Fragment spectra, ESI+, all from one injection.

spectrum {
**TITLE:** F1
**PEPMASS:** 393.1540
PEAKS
#1 393.1528 / 1.000 (precursor)
#2 375.1829 / 0.348
#3 315.1590 / 0.347 (C19H23O4+ loss of CH2O4)
#4 297.1485 / 0.303 (C19H21O3+ loss of CH4O5)
#5 315.1230 / 0.291 (C18H19O5+ loss of C2H6O3)
#6 199.1116 / 0.285 (C14H15O+)
#7 287.1281 / 0.284 (C17H19O4+)
#8 227.1073 / 0.283 (C15H15O2+)
#9 269.1521 / 0.279
#10 343.1543 / 0.276
#11 255.1385 / 0.268 (C17H19O2+)
#12 273.1136 / 0.268
#13 283.1332 / 0.264 (C18H19O3+)
#14 269.1179 / 0.250 (C17H17O3+)
#15 357.1701 / 0.246
#16 333.1341 / 0.245 (C18H21O6+ loss of C2H4O2)
#17 241.1221 / 0.240 (C16H17O2+)
#18 255.1019 / 0.236 (C16H15O3+)
}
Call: C20H25O8+; most likely C20H24O8 as [M+H]+. No structure assigned. tR 6.9 min.

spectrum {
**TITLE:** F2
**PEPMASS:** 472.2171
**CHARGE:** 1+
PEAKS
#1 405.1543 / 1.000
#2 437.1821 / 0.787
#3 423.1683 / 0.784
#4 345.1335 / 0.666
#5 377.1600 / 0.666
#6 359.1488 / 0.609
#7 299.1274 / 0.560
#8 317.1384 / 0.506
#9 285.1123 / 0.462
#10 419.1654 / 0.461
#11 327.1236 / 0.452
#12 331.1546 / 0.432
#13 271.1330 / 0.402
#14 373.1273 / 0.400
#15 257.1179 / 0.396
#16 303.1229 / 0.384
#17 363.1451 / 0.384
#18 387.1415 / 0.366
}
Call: C22H34NO10+; most likely C22H30O10 as [M+NH4]+. No structure assigned. tR 6.9 min.

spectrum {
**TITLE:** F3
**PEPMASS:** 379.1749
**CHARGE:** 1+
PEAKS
#1 379.1758 / 1.000 (precursor)
#2 301.1437 / 0.892 (C18H21O4+ loss of C2H6O3)
#3 361.1645 / 0.711 (C20H25O6+ loss of H2O)
#4 241.1223 / 0.699 (C16H17O2+)
#5 283.1330 / 0.660 (C18H19O3+ loss of C2H8O4)
#6 259.1331 / 0.555 (C16H19O3+)
#7 319.1547 / 0.541 (C18H23O5+ loss of C2H4O2)
#8 255.1383 / 0.540 (C17H19O2+)
#9 315.1591 / 0.534 (C19H23O4+ loss of CH2O2 + H2O)
#10 287.1282 / 0.511 (C17H19O4+ loss of C3H8O3)
#11 347.1508 / 0.508
#12 329.1389 / 0.499 (C19H21O5+ loss of CH6O2)
#13 213.1273 / 0.494 (C15H17O+)
#14 227.1069 / 0.481 (C15H15O2+)
#15 199.1119 / 0.478 (C14H15O+)
#16 269.1174 / 0.477 (C17H17O3+)
#17 157.1013 / 0.450 (C12H13+)
#18 273.1473 / 0.432
}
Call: The ion is C20H27O7+. This scan alone may not settle the call. tR 6.9 min.

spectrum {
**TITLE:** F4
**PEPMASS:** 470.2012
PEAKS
#1 435.1591 / 1.000
#2 375.1437 / 0.646 (C20H23O7+ loss of C2H9NO3)
#3 357.1331 / 0.602 (C20H21O6+)
#4 421.1426 / 0.503
#5 403.1322 / 0.494
#6 343.1174 / 0.432 (C19H19O6+)
#7 297.1118 / 0.401
#8 315.1218 / 0.393
#9 329.1382 / 0.374 (C19H21O5+)
#10 417.1534 / 0.373 (C22H25O8+ loss of 2 H2O + NH3)
#11 357.1708 / 0.363 (C21H25O5+)
#12 393.1500 / 0.302
#13 343.1549 / 0.300 (C20H23O5+)
#14 407.1711 / 0.288 (C21H27O8+ loss of CH5NO2)
#15 417.2029 / 0.286
#16 325.1109 / 0.285
#17 287.1276 / 0.281 (C17H19O4+)
#18 315.1590 / 0.276 (C19H23O4+)
}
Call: The ion is C22H32NO10+. tR 6.9 min.

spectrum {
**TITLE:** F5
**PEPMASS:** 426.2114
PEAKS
#1 391.1770 / 1.000
#2 331.1544 / 0.817 (C19H23O5+ loss of C2H9NO3)
#3 359.1495 / 0.750 (C20H23O6+ loss of CH9NO2)
#4 313.1438 / 0.619 (C19H21O4+)
#5 345.1700 / 0.619 (C20H25O5+ loss of CH7NO3)
#6 409.1929 / 0.590
#7 377.1622 / 0.587
#8 285.1487 / 0.514 (C18H21O3+)
#9 363.1813 / 0.512 (C20H27O6+ loss of CH5NO2)
#10 373.1650 / 0.502 (C21H25O6+ loss of 2 H2O + NH3)
#11 271.1332 / 0.448
#12 349.1658 / 0.413
#13 299.1280 / 0.409 (C18H19O4+)
#14 341.1395 / 0.392 (C20H21O5+ loss of CH11NO3)
#15 303.1592 / 0.362 (C18H23O4+)
#16 331.1172 / 0.361 (C18H19O6+ loss of C3H13NO2)
#17 253.1239 / 0.349
#18 317.1386 / 0.344 (C18H21O5+)
}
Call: C21H32NO8+; most likely C21H28O8 as [M+NH4]+. No structure assigned. tR 6.9 min.

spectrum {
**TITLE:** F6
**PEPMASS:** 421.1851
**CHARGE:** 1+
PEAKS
#1 357.1043 / 1.000
#2 389.1310 / 0.961
#3 343.1540 / 0.904 (C20H23O5+ loss of C2H6O3)
#4 283.1331 / 0.898 (C18H19O3+)
#5 403.1726 / 0.829
#6 297.1484 / 0.783 (C19H21O3+)
#7 371.1488 / 0.753 (C21H23O6+ loss of CH6O2)
#8 241.1222 / 0.734 (C16H17O2+)
#9 269.1174 / 0.720 (C17H17O3+)
#10 311.1281 / 0.695 (C19H19O4+)
#11 255.1380 / 0.678 (C17H19O2+)
#12 223.1124 / 0.649 (C16H15O+)
#13 325.1434 / 0.628 (C20H21O4+ loss of C2H8O4)
#14 315.1586 / 0.616 (C19H23O4+)
#15 361.1656 / 0.546 (C20H25O6+ loss of C2H4O2)
#16 311.1642 / 0.542 (C20H23O3+)
#17 301.1438 / 0.536 (C18H21O4+)
#18 279.1380 / 0.523 (C19H19O2+)
}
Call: C22H29O8+; most likely C22H28O8 as [M+H]+. No structure assigned. tR 7.3 min.

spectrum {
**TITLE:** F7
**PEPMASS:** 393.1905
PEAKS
#1 315.1591 / 1.000 (C19H23O4+ loss of C2H6O3)
#2 393.1927 / 0.942 (precursor)
#3 255.1385 / 0.840 (C17H19O2+)
#4 343.1539 / 0.816 (C20H23O5+ loss of CH6O2)
#5 315.1226 / 0.767 (C18H19O5+ loss of C3H10O2)
#6 375.1831 / 0.718
#7 269.1532 / 0.700 (C18H21O2+)
#8 297.1486 / 0.671 (C19H21O3+ loss of C2H8O4)
#9 361.1687 / 0.653
#10 283.1328 / 0.640 (C18H19O3+)
#11 227.1073 / 0.638 (C15H15O2+)
#12 241.1225 / 0.636 (C16H17O2+)
#13 333.1704 / 0.556 (C19H25O5+ loss of C2H4O2)
#14 213.0915 / 0.551 (C14H13O2+)
#15 199.1118 / 0.535 (C14H15O+)
#16 301.1434 / 0.531 (C18H21O4+ loss of C3H8O3)
#17 287.1589 / 0.517
#18 255.1017 / 0.513
}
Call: C21H29O7+; most likely C21H28O7 as [M+H]+. No structure assigned. tR 7.3 min.

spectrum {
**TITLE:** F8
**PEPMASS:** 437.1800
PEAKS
#1 437.1831 / 1.000 (precursor)
#2 359.1472 / 0.364
#3 299.1277 / 0.337 (C18H19O4+)
#4 313.1437 / 0.333 (C19H21O4+)
#5 345.1338 / 0.328 (C19H21O6+ loss of C3H8O3)
#6 281.1173 / 0.277
#7 341.1699 / 0.259
#8 341.1425 / 0.249
#9 327.1262 / 0.249
#10 327.1556 / 0.247
#11 285.1120 / 0.246 (C17H17O4+)
#12 419.1601 / 0.245
#13 253.1231 / 0.244 (C17H17O2+)
#14 211.1124 / 0.241 (C15H15O+)
#15 229.1219 / 0.239 (C15H17O2+)
#16 405.1499 / 0.239
#17 257.1178 / 0.238 (C16H17O3+)
#18 271.1331 / 0.230 (C17H19O3+)
}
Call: C22H29O9+; most likely C22H28O9 as [M+H]+. No structure assigned. tR 7.4 min.

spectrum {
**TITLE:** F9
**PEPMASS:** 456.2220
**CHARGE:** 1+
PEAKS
#1 389.1582 / 1.000
#2 421.1858 / 0.818 (C22H29O8+ loss of H2O + NH3)
#3 361.1652 / 0.781 (C20H25O6+ loss of C2H9NO3)
#4 407.1757 / 0.747
#5 343.1543 / 0.718 (C20H23O5+)
#6 283.1334 / 0.713
#7 329.1383 / 0.708 (C19H21O5+)
#8 301.1436 / 0.586
#9 347.1492 / 0.570 (C19H23O6+)
#10 379.1788 / 0.520
#11 311.1274 / 0.510 (C19H19O4+)
#12 269.1169 / 0.474
#13 375.1805 / 0.448 (C21H27O6+ loss of CH7NO3)
#14 371.1485 / 0.442 (C21H23O6+ loss of CH11NO3)
#15 301.1069 / 0.432
#16 315.1588 / 0.407 (C19H23O4+)
#17 287.1281 / 0.401
#18 407.1312 / 0.389
}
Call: C22H34NO9+; most likely C22H30O9 as [M+NH4]+. No structure assigned. tR 7.4 min.

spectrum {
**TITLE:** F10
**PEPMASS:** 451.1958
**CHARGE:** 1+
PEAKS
#1 373.1657 / 1.000 (C21H25O6+ loss of C2H6O3)
#2 281.1173 / 0.933
#3 359.1497 / 0.860 (C20H23O6+ loss of C3H8O3)
#4 295.1333 / 0.851
#5 215.1075 / 0.822 (C14H15O2+)
#6 313.1435 / 0.810 (C19H21O4+)
#7 309.1490 / 0.777 (C20H21O3+)
#8 271.1332 / 0.708 (C17H19O3+)
#9 355.1544 / 0.698 (C21H23O5+ loss of C2H8O4)
#10 253.1239 / 0.697
#11 211.1118 / 0.695 (C15H15O+)
#12 327.1591 / 0.692 (C20H23O4+)
#13 341.1389 / 0.688 (C20H21O5+)
#14 401.1570 / 0.682
#15 197.0971 / 0.673 (C14H13O+)
#16 267.1375 / 0.665 (C18H19O2+)
#17 433.1788 / 0.661
#18 225.1284 / 0.660 (C16H17O+)
}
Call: Ion formula probably C23H31O9+. tR 7.4 min.

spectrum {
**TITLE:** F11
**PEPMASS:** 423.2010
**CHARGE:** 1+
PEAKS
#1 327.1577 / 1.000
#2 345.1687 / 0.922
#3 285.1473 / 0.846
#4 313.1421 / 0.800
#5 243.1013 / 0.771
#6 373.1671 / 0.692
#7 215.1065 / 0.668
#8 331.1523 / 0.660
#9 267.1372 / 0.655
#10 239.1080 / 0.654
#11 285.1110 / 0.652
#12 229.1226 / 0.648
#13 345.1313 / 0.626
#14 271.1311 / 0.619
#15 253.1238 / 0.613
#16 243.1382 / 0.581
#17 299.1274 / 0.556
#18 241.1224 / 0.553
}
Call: C22H31O8+; most likely C22H30O8 as [M+H]+. No structure assigned. tR 7.4 min.

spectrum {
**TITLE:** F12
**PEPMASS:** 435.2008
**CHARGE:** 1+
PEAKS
#1 435.2069 / 1.000
#2 357.1699 / 0.643 (C21H25O5+ loss of C2H6O3)
#3 283.1328 / 0.584 (C18H19O3+)
#4 297.1487 / 0.536 (C19H21O3+)
#5 403.1801 / 0.478
#6 325.1437 / 0.456 (C20H21O4+)
#7 385.1652 / 0.449 (C22H25O6+ loss of CH6O2)
#8 329.1740 / 0.449 (C20H25O4+)
#9 339.1589 / 0.436 (C21H23O4+ loss of C2H8O4)
#10 269.1169 / 0.414 (C17H17O3+)
#11 417.1902 / 0.413 (C23H29O7+ loss of H2O)
#12 315.1590 / 0.411 (C19H23O4+)
#13 311.1640 / 0.403 (C20H23O3+)
#14 279.1377 / 0.383
#15 173.0960 / 0.367 (C12H13O+)
#16 225.1274 / 0.367 (C16H17O+)
#17 255.1373 / 0.366 (C17H19O2+)
#18 105.0697 / 0.357 (C8H9+)
}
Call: C23H31O8+; most likely C23H30O8 as [M+H]+. No structure assigned. tR 7.5 min.

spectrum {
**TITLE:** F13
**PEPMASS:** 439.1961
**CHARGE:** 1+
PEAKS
#1 329.1389 / 1.000 (C19H21O5+)
#2 343.1543 / 0.856 (C20H23O5+ loss of C2H8O4)
#3 241.1227 / 0.851 (C16H17O2+)
#4 283.1328 / 0.794
#5 301.1434 / 0.785 (C18H21O4+)
#6 361.1648 / 0.743 (C20H25O6+ loss of C2H6O3)
#7 389.1569 / 0.704
#8 287.1276 / 0.680 (C17H19O4+)
#9 269.1171 / 0.655
#10 227.1076 / 0.641 (C15H15O2+)
#11 255.1381 / 0.635 (C17H19O2+)
#12 109.0647 / 0.584 (C7H9O+)
#13 255.1017 / 0.569
#14 311.1278 / 0.563 (C19H19O4+)
#15 421.1831 / 0.544
#16 347.1494 / 0.537 (C19H23O6+ loss of C3H8O3)
#17 213.0923 / 0.525
#18 407.1744 / 0.513
}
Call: Ion formula probably C22H31O9+. tR 7.6 min.

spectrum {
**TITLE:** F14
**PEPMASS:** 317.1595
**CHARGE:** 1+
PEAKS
#1 141.0546 / 1.000 (C7H9O3+)
#2 243.1227 / 0.967 (C12H19O5+ loss of C3H6O2)
#3 187.0601 / 0.881 (C8H11O5+)
#4 159.0652 / 0.377 (C7H11O4+)
#5 257.1375 / 0.307 (C13H21O5+ loss of C2H4O2)
#6 97.0648 / 0.199 (C6H9O+)
#7 197.1171 / 0.183 (C11H17O3+)
#8 239.1269 / 0.168 (C13H19O4+ loss of C2H6O3)
#9 285.1326 / 0.150 (C14H21O6+ loss of CH4O)
#10 123.0440 / 0.114 (C7H7O2+)
#11 225.1112 / 0.096 (C12H17O4+ loss of C3H8O3)
#12 99.0440 / 0.087 (C5H7O2+)
#13 155.0703 / 0.084 (C8H11O3+)
#14 195.1379 / 0.072 (C12H19O2+)
#15 139.0752 / 0.070 (C8H11O2+)
#16 137.0596 / 0.068 (C8H9O2+)
#17 183.0650 / 0.064 (C9H11O4+)
#18 253.1422 / 0.062
}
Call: C15H25O7+; most likely C15H24O7 as [M+H]+. No structure assigned. tR 7.7 min.

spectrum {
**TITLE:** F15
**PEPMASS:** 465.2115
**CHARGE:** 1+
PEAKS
#1 253.1226 / 1.000 (C17H17O2+)
#2 327.1593 / 0.857 (C20H23O4+)
#3 369.1696 / 0.838 (C22H25O5+ loss of C2H8O4)
#4 355.1545 / 0.821 (C21H23O5+)
#5 109.0649 / 0.779 (C7H9O+)
#6 119.0856 / 0.775 (C9H11+)
#7 309.1486 / 0.773
#8 387.1795 / 0.753 (C22H27O6+ loss of C2H6O3)
#9 415.1756 / 0.743 (C23H27O7+ loss of CH6O2)
#10 447.2024 / 0.730 (C24H31O8+ loss of H2O)
#11 281.1535 / 0.719 (C19H21O2+)
#12 159.0806 / 0.673 (C11H11O+)
#13 295.1325 / 0.654
#14 337.1419 / 0.633
#15 145.1013 / 0.624 (C11H13+)
#16 201.0910 / 0.621 (C13H13O2+)
#17 215.1070 / 0.621 (C14H15O2+)
#18 187.1122 / 0.615 (C13H15O+)
}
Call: Ion formula probably C24H33O9+. tR 7.9 min.
Chance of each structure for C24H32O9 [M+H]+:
Renillafoulin A, CC(=O)OC1CCC(C)=CC2OC(=O)C(C)C2(O)C(OC(C)=O)C2C(C)(O)C(=O)C=CC12C, p=18%
CC(=O)OCC12C(OC(C)=O)C(O)C(C)C3(CC(c4ccoc4)OC3O)C1CCCC21CO1, p=17%
CC(=O)OCC12C(OC(C)=O)CC(C)C3(CC(c4ccoc4)OC3O)C1CCC(O)C21CO1, p=6%
CC(=O)OC1CCC(C)=CC2OC(=O)C3(C)OC23C(O)C2C3(C)OC3CC(OC(C)=O)C12C, p=4%
not listed, p=55%

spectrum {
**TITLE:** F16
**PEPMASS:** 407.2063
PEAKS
#1 329.1750 / 1.000 (C20H25O4+ loss of C2H6O3)
#2 269.1171 / 0.900
#3 311.1641 / 0.879 (C20H23O3+ loss of C2H8O4)
#4 297.1484 / 0.803 (C19H21O3+)
#5 315.1592 / 0.768 (C19H23O4+ loss of C3H8O3)
#6 255.1389 / 0.765 (C17H19O2+)
#7 329.1378 / 0.746 (C19H21O5+ loss of C3H10O2)
#8 407.2085 / 0.709 (precursor)
#9 269.1533 / 0.667 (C18H21O2+)
#10 283.1335 / 0.655
#11 301.1440 / 0.655 (C18H21O4+)
#12 171.1175 / 0.632 (C13H15+)
#13 315.1231 / 0.632
#14 357.1322 / 0.617
#15 375.1396 / 0.614
#16 347.1833 / 0.606
#17 389.1992 / 0.604
#18 227.1069 / 0.594 (C15H15O2+)
}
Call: C22H31O7+; most likely C22H30O7 as [M+H]+. No structure assigned. tR 7.9 min.

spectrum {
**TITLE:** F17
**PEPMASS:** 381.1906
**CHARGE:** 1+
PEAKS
#1 349.2479 / 1.000
#2 303.1584 / 0.959 (C18H23O4+ loss of C2H6O3)
#3 243.1382 / 0.938 (C16H19O2+)
#4 215.1069 / 0.839 (C14H15O2+)
#5 285.1478 / 0.801 (C18H21O3+ loss of C2H8O4)
#6 331.1537 / 0.784 (C19H23O5+ loss of CH6O2)
#7 271.1327 / 0.758 (C17H19O3+)
#8 229.1219 / 0.661 (C15H17O2+)
#9 349.1667 / 0.634
#10 289.1072 / 0.620
#11 289.1436 / 0.592 (C17H21O4+ loss of C3H8O3)
#12 201.0913 / 0.576 (C13H13O2+)
#13 243.1015 / 0.550
#14 257.1533 / 0.535 (C17H21O2+)
#15 363.1819 / 0.530
#16 303.1222 / 0.527 (C17H19O5+ loss of C3H10O2)
#17 161.0965 / 0.507 (C11H13O+)
#18 225.1275 / 0.506
}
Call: C20H29O7+; most likely C20H28O7 as [M+H]+. No structure assigned. tR 7.9 min.

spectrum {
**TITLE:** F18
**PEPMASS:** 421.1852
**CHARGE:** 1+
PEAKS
#1 421.1871 / 1.000 (precursor)
#2 343.1538 / 0.274 (C20H23O5+ loss of C2H6O3)
#3 389.1559 / 0.248
#4 255.1381 / 0.229 (C17H19O2+)
#5 297.1486 / 0.221 (C19H21O3+)
#6 311.1276 / 0.206 (C19H19O4+)
#7 283.1333 / 0.206 (C18H19O3+)
#8 371.1477 / 0.200
#9 325.1428 / 0.194 (C20H21O4+ loss of C2H8O4)
#10 119.0857 / 0.186 (C9H11+)
#11 329.1741 / 0.183 (C20H25O4+ loss of C2H4O4)
#12 223.1130 / 0.182
#13 241.1234 / 0.181
#14 403.1681 / 0.180
#15 283.1690 / 0.178 (C19H23O2+)
#16 343.1910 / 0.177 (C21H27O4+ loss of CH2O4)
#17 157.1017 / 0.176 (C12H13+)
#18 315.1592 / 0.175 (C19H23O4+)
}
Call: C22H29O8+; most likely C22H28O8 as [M+H]+. No structure assigned. tR 8.1 min.

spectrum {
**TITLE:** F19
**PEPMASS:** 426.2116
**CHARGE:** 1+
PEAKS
#1 377.1583 / 1.000
#2 331.1540 / 0.906 (C19H23O5+ loss of C2H9NO3)
#3 391.1722 / 0.867
#4 359.1488 / 0.755 (C20H23O6+ loss of CH9NO2)
#5 409.1848 / 0.576 (C21H29O8+ loss of NH3)
#6 299.1281 / 0.557 (C18H19O4+)
#7 313.1435 / 0.514 (C19H21O4+)
#8 271.1331 / 0.509
#9 317.1381 / 0.495 (C18H21O5+)
#10 349.1640 / 0.488 (C19H25O6+ loss of C2H7NO2)
#11 253.1231 / 0.465
#12 363.1802 / 0.448 (C20H27O6+ loss of CH5NO2)
#13 345.1327 / 0.397 (C19H21O6+ loss of C2H11NO2)
#14 257.1165 / 0.356
#15 303.1587 / 0.341 (C18H23O4+)
#16 289.1437 / 0.335 (C17H21O4+)
#17 341.1386 / 0.316 (C20H21O5+ loss of CH11NO3)
#18 285.1478 / 0.313 (C18H21O3+)
}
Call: C21H32NO8+; most likely C21H28O8 as [M+NH4]+. No structure assigned. tR 8.1 min.

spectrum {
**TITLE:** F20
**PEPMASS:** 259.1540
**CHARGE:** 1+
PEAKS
#1 167.1067 / 1.000 (C10H15O2+ loss of C3H8O3)
#2 213.1120 / 0.323 (C11H17O4+ loss of C2H6O)
#3 195.1016 / 0.229 (C11H15O3+ loss of C2H8O2)
#4 149.0961 / 0.216 (C10H13O+)
#5 121.1012 / 0.149 (C9H13+)
#6 139.1117 / 0.138 (C9H15O+)
#7 131.0855 / 0.082 (C10H11+)
#8 177.0910 / 0.078 (C11H13O2+ loss of C2H10O3)
#9 107.0855 / 0.078 (C8H11+)
#10 227.1277 / 0.066 (C12H19O4+ loss of CH4O)
#11 95.0855 / 0.052 (C7H11+)
#12 111.0441 / 0.043 (C6H7O2+)
#13 181.1224 / 0.043 (C11H17O2+ loss of C2H6O3)
#14 93.0699 / 0.037
#15 97.0648 / 0.033
#16 133.1011 / 0.032
#17 79.0544 / 0.022
}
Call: [M+H]+ of C13H22O5; a weak lead is dimethyl 4-oxoundecanedioate, COC(=O)CCCCCCC(=O)CCC(=O)OC or something close to it. tR 8.2 min.
Chance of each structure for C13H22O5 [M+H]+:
dimethyl 4-oxoundecanedioate, COC(=O)CCCCCCC(=O)CCC(=O)OC, p=14%
not listed, p=86%

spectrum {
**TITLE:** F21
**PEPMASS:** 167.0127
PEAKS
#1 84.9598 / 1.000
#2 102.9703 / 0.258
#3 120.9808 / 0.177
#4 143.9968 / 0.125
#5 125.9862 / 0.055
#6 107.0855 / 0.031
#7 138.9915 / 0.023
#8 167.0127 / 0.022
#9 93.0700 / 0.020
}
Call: Reads as inorganic or metal-containing ion. tR 8.3 min.

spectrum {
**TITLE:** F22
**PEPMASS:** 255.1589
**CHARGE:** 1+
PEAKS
#1 195.1379 / 1.000 (C12H19O2+ loss of C2H4O2)
#2 158.0271 / 0.478
#3 141.0004 / 0.459
#4 214.0896 / 0.241
#5 95.0491 / 0.175 (C6H7O+)
#6 109.1012 / 0.151 (C8H13+)
#7 139.0753 / 0.122 (C8H11O2+)
#8 149.1325 / 0.112 (C11H17+)
#9 151.1480 / 0.111 (C11H19+)
#10 255.1592 / 0.095 (precursor)
#11 167.1430 / 0.084 (C11H19O+ loss of C3H4O3)
#12 137.0961 / 0.060 (C9H13O+)
#13 135.0804 / 0.050 (C9H11O+)
#14 95.0855 / 0.049 (C7H11+)
#15 125.0960 / 0.042 (C8H13O+)
#16 191.1431 / 0.037
#17 193.1588 / 0.031
#18 111.0803 / 0.030
}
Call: C14H23O4+; most likely C14H22O4 as [M+H]+. No structure assigned. tR 8.5 min.

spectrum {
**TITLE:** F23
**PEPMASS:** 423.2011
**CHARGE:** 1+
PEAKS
#1 313.1436 / 1.000 (C19H21O4+)
#2 345.1697 / 0.851 (C20H25O5+ loss of C2H6O3)
#3 331.1541 / 0.758 (C19H23O5+ loss of C3H8O3)
#4 373.1650 / 0.695 (C21H25O6+ loss of CH6O2)
#5 391.1769 / 0.689
#6 285.1488 / 0.675 (C18H21O3+)
#7 243.1382 / 0.650 (C16H19O2+)
#8 229.1229 / 0.647 (C15H17O2+)
#9 119.0855 / 0.637 (C9H11+)
#10 271.1331 / 0.615 (C17H19O3+)
#11 267.1381 / 0.612
#12 199.1115 / 0.603 (C14H15O+)
#13 327.1592 / 0.586 (C20H23O4+ loss of C2H8O4)
#14 405.1896 / 0.569 (C22H29O7+ loss of H2O)
#15 253.1236 / 0.565
#16 341.1383 / 0.542 (C20H21O5+ loss of C2H10O3)
#17 211.1127 / 0.541 (C15H15O+)
#18 197.1333 / 0.521 (C15H17+)
}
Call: C22H31O8+; most likely C22H30O8 as [M+H]+. No structure assigned. tR 8.5 min.

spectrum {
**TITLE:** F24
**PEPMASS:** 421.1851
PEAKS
#1 421.1843 / 1.000 (precursor)
#2 343.1542 / 0.221 (C20H23O5+ loss of C2H6O3)
#3 283.1335 / 0.219 (C18H19O3+)
#4 343.1917 / 0.191
#5 311.1279 / 0.185 (C19H19O4+)
#6 361.1645 / 0.183 (C20H25O6+ loss of C2H4O2)
#7 301.1442 / 0.173 (C18H21O4+)
#8 255.1371 / 0.172 (C17H19O2+)
#9 329.1389 / 0.171 (C19H21O5+ loss of C3H8O3)
#10 241.1221 / 0.159 (C16H17O2+)
#11 389.1555 / 0.159
#12 325.1802 / 0.155 (C21H25O3+ loss of CH4O5)
#13 211.1118 / 0.154 (C15H15O+)
#14 269.1527 / 0.151 (C18H21O2+)
#15 403.1689 / 0.146
#16 283.1694 / 0.146 (C19H23O2+)
#17 297.1492 / 0.145 (C19H21O3+)
#18 237.1283 / 0.145 (C17H17O+)
}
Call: C22H29O8+; most likely C22H28O8 as [M+H]+. No structure assigned. tR 8.5 min.

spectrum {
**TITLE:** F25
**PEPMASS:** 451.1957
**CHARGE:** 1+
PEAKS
#1 451.1968 / 1.000 (precursor)
#2 253.1244 / 0.172
#3 299.1279 / 0.166 (C18H19O4+)
#4 157.1012 / 0.162 (C12H13+)
#5 373.1648 / 0.157 (C21H25O6+ loss of C2H6O3)
#6 109.0649 / 0.154 (C7H9O+)
#7 313.1438 / 0.154 (C19H21O4+)
#8 341.1375 / 0.150 (C20H21O5+)
#9 243.1380 / 0.149 (C16H19O2+)
#10 295.1328 / 0.144
#11 267.1381 / 0.144 (C18H19O2+)
#12 281.1169 / 0.142
#13 183.1170 / 0.141 (C14H15+)
#14 419.1686 / 0.140
#15 295.1685 / 0.140 (C20H23O2+)
#16 341.1766 / 0.133
#17 181.0856 / 0.132 (C10H13O3+)
#18 401.1581 / 0.132
}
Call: C23H31O9+; most likely C23H30O9 as [M+H]+. No structure assigned. tR 8.5 min.

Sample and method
Source given for the study: environmental samples
Mass spectrometer: Q Exactive
Material: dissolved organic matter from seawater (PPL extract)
Extract: solid phase extraction (PPL), methanol
Method: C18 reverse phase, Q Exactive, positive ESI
Project: Lab ETNP 2017 and 2018
